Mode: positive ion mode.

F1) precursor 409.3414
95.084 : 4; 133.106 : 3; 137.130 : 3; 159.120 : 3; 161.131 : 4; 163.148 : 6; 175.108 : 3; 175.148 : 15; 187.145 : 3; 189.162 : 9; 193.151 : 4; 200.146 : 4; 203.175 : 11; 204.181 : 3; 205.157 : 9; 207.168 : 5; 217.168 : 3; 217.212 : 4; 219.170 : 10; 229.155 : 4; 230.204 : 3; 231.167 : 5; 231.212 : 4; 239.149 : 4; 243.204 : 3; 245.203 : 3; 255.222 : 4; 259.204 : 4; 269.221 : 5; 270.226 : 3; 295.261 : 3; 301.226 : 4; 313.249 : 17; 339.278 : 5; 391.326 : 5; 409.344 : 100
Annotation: Best ion formula, uncertain: C29H45O+. A better scan would help confirm this. Observed at 468 s.

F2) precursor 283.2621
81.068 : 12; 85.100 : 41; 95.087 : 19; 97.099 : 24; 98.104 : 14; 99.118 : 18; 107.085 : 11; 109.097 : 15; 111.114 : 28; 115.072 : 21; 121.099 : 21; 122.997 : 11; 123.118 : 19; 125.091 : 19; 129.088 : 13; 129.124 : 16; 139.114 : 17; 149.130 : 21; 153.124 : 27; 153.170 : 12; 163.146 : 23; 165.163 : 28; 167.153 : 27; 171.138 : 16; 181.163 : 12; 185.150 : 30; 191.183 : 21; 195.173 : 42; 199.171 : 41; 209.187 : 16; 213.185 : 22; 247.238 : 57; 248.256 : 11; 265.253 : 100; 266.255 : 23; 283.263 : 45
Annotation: Ion formula C18H35O2+; adduct and structure open. Observed at 465 s.

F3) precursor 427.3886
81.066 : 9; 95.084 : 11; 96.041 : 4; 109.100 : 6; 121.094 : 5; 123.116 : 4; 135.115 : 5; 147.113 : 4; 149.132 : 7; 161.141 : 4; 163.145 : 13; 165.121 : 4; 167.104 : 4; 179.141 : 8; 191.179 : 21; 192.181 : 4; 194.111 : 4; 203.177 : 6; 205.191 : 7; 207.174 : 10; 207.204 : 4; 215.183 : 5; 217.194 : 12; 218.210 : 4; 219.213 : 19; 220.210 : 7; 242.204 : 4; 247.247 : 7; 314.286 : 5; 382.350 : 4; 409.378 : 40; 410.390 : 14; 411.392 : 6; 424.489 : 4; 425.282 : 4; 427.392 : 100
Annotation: Likely formula C30H50O ([M+H]+, ion C30H51O+). A better scan would help confirm this. Estimated probability 0.83. Observed at 473 s.
Peak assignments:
- 427.392 C30H51O+ (precursor)
- 409.378 C30H49+ (loss of H2O)
- 219.213 C16H27+
- 217.194 C16H25+
- 207.174 C14H23O+
- 203.177 C15H23+
- 191.179 C14H23+
- 149.132 C11H17+
- 123.116 C9H15+
- 109.100 C8H13+
- 95.084 C7H11+

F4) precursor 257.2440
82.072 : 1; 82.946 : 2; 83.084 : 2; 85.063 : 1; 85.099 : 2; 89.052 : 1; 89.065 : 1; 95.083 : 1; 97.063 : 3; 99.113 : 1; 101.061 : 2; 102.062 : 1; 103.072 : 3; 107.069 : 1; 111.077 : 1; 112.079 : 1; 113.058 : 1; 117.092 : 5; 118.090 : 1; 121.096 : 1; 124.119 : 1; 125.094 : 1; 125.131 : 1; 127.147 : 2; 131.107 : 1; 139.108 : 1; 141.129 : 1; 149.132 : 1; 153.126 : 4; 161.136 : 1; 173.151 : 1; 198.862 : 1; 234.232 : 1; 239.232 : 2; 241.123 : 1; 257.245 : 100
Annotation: Ion formula C16H33O2+; adduct and structure open. A better scan would help confirm this. Observed at 458 s.

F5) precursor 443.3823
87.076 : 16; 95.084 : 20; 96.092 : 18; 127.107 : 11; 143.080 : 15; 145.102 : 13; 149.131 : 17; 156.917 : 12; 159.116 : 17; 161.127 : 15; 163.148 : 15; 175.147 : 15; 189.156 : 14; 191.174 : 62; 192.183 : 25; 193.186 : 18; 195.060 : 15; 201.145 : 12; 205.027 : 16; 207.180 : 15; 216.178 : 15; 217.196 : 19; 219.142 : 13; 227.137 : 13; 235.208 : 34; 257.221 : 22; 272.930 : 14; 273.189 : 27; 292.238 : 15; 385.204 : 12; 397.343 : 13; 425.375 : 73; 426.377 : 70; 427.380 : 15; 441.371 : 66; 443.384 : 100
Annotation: Ion formula C30H51O2+; adduct and structure open. A better scan would help confirm this. Observed at 459 s.

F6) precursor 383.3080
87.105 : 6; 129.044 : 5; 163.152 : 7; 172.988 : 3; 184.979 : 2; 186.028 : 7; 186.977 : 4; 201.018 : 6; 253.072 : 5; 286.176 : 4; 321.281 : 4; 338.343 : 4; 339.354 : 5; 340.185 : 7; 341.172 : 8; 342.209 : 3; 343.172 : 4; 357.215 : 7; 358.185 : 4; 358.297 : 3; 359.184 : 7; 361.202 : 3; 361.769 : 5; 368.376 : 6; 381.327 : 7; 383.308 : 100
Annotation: Best ion formula, uncertain: C21H44NaO4+. Another ion of the same compound would help confirm this. Observed at 466 s.

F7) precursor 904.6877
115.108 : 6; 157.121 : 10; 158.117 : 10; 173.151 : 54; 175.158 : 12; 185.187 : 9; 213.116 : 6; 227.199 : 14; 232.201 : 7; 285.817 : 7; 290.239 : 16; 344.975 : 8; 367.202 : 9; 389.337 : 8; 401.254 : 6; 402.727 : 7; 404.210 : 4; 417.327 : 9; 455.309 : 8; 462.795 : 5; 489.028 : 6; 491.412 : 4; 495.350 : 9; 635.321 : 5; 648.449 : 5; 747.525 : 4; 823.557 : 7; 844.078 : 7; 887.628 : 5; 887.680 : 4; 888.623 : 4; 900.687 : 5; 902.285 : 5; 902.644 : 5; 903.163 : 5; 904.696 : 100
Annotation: Best ion formula, uncertain: C46H98NO15+. Another ion of the same compound would help confirm this. Observed at 474 s.

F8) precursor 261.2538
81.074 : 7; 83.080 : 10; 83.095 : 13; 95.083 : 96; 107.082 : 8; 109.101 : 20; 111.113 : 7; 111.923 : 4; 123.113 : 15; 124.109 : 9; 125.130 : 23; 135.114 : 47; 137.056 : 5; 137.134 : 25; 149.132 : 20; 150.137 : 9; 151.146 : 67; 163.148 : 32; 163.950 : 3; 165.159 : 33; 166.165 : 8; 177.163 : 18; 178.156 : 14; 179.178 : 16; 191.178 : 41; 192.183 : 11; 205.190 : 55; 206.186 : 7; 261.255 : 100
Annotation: Mass differences fit C4H8 to 205.190. No formula scored well. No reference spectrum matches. Observed at 462 s.

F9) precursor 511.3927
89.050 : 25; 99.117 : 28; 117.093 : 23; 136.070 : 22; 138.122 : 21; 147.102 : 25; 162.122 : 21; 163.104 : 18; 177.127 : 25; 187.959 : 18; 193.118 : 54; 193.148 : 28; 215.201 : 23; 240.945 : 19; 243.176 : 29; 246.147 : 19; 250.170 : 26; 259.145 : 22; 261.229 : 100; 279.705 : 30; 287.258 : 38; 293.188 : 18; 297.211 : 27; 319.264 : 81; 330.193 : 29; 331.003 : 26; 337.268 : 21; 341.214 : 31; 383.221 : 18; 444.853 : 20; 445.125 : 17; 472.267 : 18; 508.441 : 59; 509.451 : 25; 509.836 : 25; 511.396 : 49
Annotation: Low-mass fragments fit 162.122 C6H16N3O2+, 99.117 C7H15+. No formula scored well. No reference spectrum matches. Observed at 479 s.

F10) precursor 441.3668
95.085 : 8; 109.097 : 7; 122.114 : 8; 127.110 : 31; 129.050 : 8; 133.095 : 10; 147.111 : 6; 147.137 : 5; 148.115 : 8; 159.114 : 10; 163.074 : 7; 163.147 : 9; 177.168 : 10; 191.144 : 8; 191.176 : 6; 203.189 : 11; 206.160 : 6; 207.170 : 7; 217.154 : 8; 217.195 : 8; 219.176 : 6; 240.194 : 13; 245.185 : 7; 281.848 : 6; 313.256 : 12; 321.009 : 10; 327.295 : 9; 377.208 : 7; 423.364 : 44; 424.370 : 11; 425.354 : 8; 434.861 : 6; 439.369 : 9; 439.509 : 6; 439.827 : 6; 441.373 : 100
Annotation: Best ion formula, uncertain: C30H49O2+. A better scan would help confirm this. Observed at 479 s.

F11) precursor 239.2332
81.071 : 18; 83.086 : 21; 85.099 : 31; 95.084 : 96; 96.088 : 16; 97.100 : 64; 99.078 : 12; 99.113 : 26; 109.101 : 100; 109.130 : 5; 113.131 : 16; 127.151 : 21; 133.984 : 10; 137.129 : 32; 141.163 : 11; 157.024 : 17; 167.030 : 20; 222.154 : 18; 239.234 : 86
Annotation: Low-mass fragments fit 141.163 C10H21+, 113.131 C8H17+, 97.100 C7H13+. No formula scored well. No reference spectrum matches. Observed at 459 s.

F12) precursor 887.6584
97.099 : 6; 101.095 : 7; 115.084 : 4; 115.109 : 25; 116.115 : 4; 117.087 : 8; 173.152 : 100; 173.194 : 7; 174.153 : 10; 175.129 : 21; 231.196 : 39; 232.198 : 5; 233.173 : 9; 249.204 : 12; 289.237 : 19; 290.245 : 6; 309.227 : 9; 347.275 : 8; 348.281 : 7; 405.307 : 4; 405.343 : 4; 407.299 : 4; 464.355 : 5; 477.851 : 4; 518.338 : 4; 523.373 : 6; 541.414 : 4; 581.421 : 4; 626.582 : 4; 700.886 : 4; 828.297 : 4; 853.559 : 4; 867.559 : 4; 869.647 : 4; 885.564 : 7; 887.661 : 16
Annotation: Best ion formula, uncertain: C46H95O15+. Estimated probability 0.64. Observed at 476 s.
Peak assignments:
- 887.661 C46H95O15+ (precursor)
- 869.647 C46H93O14+ (loss of H2O)
- 407.299 C21H43O7+
- 309.227 C15H33O6+
- 289.237 C16H33O4+
- 249.204 C13H29O4+
- 233.173 C12H25O4+
- 231.196 C13H27O3+
- 173.152 C10H21O2+
- 101.095 C6H13O+
Structure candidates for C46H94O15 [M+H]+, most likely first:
- CCCCOCC(C)OCC(C)OCC(C)OCC(C)OCC(C)OCC(C)OCC(C)OCC(C)OCC(C)OCC(C)OCC(C)OCC(C)OCC(C)OCC(C)O: 0.37
- CCCCOC(C)COC(C)COC(C)COC(C)COC(C)COC(C)COC(C)COC(C)COC(C)COC(C)COC(C)COC(C)COC(C)COC(C)CO: 0.14
- not listed: 0.49

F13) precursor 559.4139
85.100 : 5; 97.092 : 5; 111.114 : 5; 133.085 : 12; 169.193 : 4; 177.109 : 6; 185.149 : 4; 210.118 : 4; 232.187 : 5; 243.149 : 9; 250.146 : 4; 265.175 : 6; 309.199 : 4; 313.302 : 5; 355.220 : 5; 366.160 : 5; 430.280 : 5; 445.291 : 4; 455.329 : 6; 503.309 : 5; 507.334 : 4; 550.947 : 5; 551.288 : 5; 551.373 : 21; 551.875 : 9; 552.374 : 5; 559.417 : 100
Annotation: Ion formula C29H60NaO8+; adduct and structure open. Another ion of the same compound would help confirm this. Observed at 461 s.

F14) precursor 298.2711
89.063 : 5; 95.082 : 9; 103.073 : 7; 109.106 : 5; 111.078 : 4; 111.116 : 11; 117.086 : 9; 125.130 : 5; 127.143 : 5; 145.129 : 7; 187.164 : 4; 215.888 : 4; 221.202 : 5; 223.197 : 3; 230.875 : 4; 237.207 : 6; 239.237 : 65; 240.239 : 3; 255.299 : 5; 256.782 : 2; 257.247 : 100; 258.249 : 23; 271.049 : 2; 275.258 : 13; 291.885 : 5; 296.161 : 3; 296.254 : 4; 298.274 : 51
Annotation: Best ion formula, uncertain: C18H36NO2+. A better scan would help confirm this. Estimated probability 0.87. Observed at 459 s.
Peak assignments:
- 298.274 C18H36NO2+ (precursor)
- 257.247 C16H33O2+ (loss of C2H3N)
- 239.237 C16H31O+ (loss of C2H5NO)
- 111.116 C8H15+

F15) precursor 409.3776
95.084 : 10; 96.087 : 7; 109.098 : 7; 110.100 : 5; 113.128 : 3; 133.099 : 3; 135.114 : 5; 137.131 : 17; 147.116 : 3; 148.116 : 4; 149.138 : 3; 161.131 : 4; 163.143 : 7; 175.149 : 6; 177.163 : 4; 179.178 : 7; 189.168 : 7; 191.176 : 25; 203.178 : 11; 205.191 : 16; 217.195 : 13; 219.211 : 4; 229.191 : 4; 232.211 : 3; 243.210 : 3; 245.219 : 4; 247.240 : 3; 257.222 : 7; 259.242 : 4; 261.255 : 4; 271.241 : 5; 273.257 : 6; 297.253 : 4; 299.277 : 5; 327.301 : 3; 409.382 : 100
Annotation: Best ion formula, uncertain: C30H49+. A better scan would help confirm this. Observed at 471 s.

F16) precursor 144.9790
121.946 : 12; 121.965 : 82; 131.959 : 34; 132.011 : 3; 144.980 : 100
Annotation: Reads as inorganic or metal-containing ion. A better scan would help confirm this. Estimated probability 0.75. Observed at 481 s.

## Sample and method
Source: Homo sapiens
Mass spectrometer: maXis
Study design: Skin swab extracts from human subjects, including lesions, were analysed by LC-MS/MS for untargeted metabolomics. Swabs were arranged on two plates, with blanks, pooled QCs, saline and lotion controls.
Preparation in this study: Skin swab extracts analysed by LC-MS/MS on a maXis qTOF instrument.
Material: skin swab extract
Study: skin swabs
MassIVE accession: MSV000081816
